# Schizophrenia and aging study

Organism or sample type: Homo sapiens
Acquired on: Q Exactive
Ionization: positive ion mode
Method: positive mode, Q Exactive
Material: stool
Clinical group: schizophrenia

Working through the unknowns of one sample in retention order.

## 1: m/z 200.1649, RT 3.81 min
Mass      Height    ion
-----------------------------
67.0545   423       C5H7+
74.0968   64
81.0699   101       C6H9+
83.0858   65        C6H11+
85.0648   87        C5H9O+
95.0855   231       C7H11+
109.1013  999       C8H13+ (loss of C3H9NO2)
110.1045  89
119.0858  91        C9H11+ (loss of C2H11NO2)
123.1168  119       C9H15+ (loss of C2H7NO2)
128.9509  244
131.9744  148
137.0964  182       C9H13O+ (loss of C2H9NO)
146.9613  86
154.1227  91        C9H16NO+ (loss of C2H6O)
155.1067  363       C9H15O2+ (loss of C2H7N)
158.9612  83
159.9691  109
167.1431  75
172.1333  79        C9H18NO2+ (loss of C2H4)
173.1174  462
200.1648  434       precursor
Assignment: Ion formula probably C11H22NO2+. This spectrum alone may not be enough to confirm it. Confidence 0.70.

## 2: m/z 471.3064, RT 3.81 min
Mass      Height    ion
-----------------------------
62.0604   38
81.0700   63        C6H9+
84.0808   36
95.0855   23
102.0914  999       C5H12NO+
103.0948  55
107.0855  20
123.1170  128       C9H15+
124.1203  21
128.1071  41        C7H14NO+
145.0861  59        C7H13O3+
145.1014  26
159.1170  24
184.1700  32
227.1793  19
253.1955  38
383.2953  46
399.3260  20
401.3049  205
402.3077  50
419.3147  82
471.3062  250       precursor
Assignment: C24H43N2O7+; most likely C24H42N2O7 as [M+H]+. No structure assigned. A better scan would help confirm this. Confidence 0.74.

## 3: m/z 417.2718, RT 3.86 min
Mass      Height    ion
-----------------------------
55.0548   46        C4H7+
69.0338   39
71.0858   45        C5H11+
82.9450   44
83.0493   52        C5H7O+
90.9765   92
97.0648   53        C6H9O+
107.0855  40
109.1013  70        C8H13+
111.0442  98        C6H7O2+
119.0493  999       C8H7O+
129.0545  92        C6H9O3+
131.0857  44        C10H11+
159.1169  49        C12H15+
185.1330  45        C14H17+
206.0516  40
227.9265  39
234.0217  37
287.1803  41
292.1172  114
381.3139  43
417.2723  270       precursor
Assignment: C22H38N2NaO4+; most likely C22H38N2O4 as [M+Na]+. No structure assigned. Another ion of the same compound would help confirm this. Confidence 0.77.
